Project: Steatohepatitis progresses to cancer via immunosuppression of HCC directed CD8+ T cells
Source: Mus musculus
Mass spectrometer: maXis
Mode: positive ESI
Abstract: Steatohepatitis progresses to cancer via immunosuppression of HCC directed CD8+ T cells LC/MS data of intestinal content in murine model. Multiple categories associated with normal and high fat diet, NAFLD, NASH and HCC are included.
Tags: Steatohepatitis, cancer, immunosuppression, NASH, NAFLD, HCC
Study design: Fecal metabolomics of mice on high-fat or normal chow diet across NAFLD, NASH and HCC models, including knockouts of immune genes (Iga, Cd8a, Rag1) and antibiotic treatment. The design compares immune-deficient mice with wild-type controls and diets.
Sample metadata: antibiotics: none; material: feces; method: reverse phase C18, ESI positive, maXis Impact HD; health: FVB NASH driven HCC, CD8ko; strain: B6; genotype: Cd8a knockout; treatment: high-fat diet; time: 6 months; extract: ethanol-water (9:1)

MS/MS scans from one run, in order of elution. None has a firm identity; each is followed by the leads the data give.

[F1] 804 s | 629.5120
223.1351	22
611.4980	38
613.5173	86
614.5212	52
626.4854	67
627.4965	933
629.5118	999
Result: Best ion formula, uncertain: C38H70NaO5+.

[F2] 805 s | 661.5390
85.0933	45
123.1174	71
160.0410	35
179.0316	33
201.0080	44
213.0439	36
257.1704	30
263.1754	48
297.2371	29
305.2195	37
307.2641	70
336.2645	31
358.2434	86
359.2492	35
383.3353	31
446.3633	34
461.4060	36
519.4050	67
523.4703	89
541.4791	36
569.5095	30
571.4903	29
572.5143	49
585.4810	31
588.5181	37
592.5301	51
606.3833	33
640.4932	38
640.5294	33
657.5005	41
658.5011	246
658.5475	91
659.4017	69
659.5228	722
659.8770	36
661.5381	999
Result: Best ion formula, uncertain: C41H73O6+. This scan alone may not settle the call.

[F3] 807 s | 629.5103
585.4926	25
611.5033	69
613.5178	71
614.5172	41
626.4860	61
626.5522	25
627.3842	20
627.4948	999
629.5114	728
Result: Best ion formula, uncertain: C38H70NaO5+.

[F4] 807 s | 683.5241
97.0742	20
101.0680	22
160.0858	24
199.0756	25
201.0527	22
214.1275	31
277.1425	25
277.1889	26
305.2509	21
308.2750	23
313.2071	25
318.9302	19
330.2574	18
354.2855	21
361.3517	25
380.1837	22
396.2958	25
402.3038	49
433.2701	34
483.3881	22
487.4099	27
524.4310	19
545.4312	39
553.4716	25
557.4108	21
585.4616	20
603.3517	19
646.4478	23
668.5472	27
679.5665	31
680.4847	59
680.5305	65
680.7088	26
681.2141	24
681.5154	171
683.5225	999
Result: Best ion formula, uncertain: C43H71O6+. This scan alone may not settle the call.

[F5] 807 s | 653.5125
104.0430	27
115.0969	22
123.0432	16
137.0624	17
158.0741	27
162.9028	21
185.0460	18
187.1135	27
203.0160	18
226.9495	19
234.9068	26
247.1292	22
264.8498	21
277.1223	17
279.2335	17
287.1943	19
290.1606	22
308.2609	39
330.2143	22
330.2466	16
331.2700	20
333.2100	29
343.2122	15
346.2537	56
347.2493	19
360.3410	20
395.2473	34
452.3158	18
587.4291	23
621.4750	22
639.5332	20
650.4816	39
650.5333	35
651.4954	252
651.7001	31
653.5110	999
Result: Best ion formula, uncertain: C40H70NaO5+. This ion alone may not settle the call.

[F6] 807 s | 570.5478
83.0851	38	C6H11+
95.0831	35
126.0888	30
131.1122	33
144.0818	38
145.1020	33	C11H13+
164.9229	64
181.1454	34
201.0891	40
254.2848	55	C17H36N+
266.2875	96	C18H36N+
268.2785	30
269.1221	29
283.2779	30
284.2972	344	C18H38NO+
285.1300	31
291.2692	33	C20H35O+
302.3078	53	C18H40NO2+
326.3150	60
332.2570	30
393.2854	31
453.3080	41
495.9951	31
511.3845	35
516.5206	30	C35H66NO+ (3 H2O lost)
534.5269	106	C35H68NO2+ (2 H2O lost)
551.4802	30
552.5398	255	C35H70NO3+ (H2O lost)
553.0869	34
553.5386	86
554.5462	49
555.5392	38
567.4376	126
568.4413	40
568.6375	31
570.5462	999	precursor
Result: Likely the lipid Cer 35:0;O3 (C35H71NO4, [M+H]+). (p = 0.75)

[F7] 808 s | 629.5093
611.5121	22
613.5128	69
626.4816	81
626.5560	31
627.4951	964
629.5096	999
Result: Best ion formula, uncertain: C38H70NaO5+.

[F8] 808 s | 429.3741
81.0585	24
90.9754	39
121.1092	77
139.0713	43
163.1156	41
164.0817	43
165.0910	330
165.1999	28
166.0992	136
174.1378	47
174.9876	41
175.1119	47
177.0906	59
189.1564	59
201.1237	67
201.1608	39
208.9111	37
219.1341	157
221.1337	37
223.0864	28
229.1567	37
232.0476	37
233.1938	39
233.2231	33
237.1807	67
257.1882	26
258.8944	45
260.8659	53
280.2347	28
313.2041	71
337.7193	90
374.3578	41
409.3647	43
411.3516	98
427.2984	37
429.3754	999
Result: Best ion formula, uncertain: C29H49O2+.

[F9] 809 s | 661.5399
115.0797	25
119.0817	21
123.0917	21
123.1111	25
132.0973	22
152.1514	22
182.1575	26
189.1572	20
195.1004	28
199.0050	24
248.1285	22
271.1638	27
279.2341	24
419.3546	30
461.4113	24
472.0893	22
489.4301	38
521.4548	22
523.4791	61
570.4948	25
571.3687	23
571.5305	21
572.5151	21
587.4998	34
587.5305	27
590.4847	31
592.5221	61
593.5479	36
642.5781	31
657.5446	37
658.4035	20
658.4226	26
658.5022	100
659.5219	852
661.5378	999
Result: Best ion formula, uncertain: C41H73O6+. This scan alone may not settle the call.

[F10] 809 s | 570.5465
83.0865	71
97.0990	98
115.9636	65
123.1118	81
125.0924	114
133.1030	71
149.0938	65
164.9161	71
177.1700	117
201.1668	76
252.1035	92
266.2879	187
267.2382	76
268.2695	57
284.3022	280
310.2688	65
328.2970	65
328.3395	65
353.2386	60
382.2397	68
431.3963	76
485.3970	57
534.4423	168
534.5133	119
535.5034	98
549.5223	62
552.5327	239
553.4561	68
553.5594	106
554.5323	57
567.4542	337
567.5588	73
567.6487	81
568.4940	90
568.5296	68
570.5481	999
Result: Best ion formula, uncertain: C35H72NO4+.

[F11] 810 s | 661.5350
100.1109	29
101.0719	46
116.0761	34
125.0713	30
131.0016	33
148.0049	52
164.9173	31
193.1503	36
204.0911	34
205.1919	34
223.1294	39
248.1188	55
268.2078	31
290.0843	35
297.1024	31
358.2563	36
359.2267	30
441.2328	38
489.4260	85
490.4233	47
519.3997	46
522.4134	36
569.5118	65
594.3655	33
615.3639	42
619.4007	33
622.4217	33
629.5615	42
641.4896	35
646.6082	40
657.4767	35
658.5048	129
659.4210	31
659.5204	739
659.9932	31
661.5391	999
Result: Best ion formula, uncertain: C41H73O6+. This scan alone may not settle the call.

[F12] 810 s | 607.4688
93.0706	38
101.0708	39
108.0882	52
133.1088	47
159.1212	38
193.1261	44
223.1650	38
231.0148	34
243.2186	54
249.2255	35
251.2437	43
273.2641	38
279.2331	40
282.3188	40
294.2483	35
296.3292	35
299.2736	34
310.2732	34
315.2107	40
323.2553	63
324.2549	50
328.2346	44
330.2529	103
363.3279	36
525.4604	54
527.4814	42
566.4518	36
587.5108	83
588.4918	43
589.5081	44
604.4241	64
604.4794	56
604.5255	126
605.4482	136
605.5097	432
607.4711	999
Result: Best ion formula, uncertain: C38H64NaO4+. This ion alone may not settle the call.

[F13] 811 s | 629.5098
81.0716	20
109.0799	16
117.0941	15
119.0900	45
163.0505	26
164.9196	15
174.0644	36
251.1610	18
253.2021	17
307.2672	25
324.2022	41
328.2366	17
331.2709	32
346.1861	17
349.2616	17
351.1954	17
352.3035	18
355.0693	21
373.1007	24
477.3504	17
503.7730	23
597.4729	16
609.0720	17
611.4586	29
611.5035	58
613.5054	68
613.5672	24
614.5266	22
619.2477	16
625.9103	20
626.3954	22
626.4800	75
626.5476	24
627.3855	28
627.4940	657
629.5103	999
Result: Best ion formula, uncertain: C40H69O5+. This scan alone may not settle the call.

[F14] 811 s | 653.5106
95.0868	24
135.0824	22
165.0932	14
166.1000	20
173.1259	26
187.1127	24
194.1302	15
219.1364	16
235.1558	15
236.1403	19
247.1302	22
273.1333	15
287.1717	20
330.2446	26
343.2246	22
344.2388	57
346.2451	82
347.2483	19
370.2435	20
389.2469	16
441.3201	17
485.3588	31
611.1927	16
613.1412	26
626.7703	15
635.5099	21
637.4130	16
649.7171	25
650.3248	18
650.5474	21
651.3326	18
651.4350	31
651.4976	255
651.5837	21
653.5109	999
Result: Best ion formula, uncertain: C40H70NaO5+. This ion alone may not settle the call.

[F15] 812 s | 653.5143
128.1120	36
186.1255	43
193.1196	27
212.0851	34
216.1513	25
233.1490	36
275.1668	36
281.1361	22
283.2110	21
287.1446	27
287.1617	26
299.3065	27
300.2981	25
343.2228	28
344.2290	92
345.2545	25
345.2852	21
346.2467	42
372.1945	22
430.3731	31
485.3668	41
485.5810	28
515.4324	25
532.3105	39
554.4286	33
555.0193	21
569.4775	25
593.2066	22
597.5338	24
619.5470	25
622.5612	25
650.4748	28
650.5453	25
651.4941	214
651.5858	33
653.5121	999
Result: Best ion formula, uncertain: C40H70NaO5+. This ion alone may not settle the call.

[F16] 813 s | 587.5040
83.0873	26	C6H11+
131.0870	10	C10H11+
143.0887	10
145.1043	14
169.1050	12
191.1827	10
217.1951	12	C16H25+
219.1013	10	C13H15O3+
225.1627	20	C17H21+
241.2078	12
266.2163	13
273.2286	12
277.2185	13	C18H29O2+
283.2669	13	C18H35O2+
291.2385	11
295.2485	11
332.2616	11
349.2723	10	C22H37O3+
375.3324	15
407.3269	12
417.3698	10
426.3327	11
436.3563	10
448.3816	12
457.3730	13	C30H49O3+
523.4488	38	C36H59O2+ (C2H8O2 lost)
524.4592	19
541.4559	12
569.4971	77	C38H65O3+ (H2O lost)
570.5048	11
571.5040	20
574.5286	11
584.4676	20
585.4940	125
585.5785	10
587.5054	999	precursor
Result: Best ion formula, uncertain: C38H67O4+. (p = 0.57)
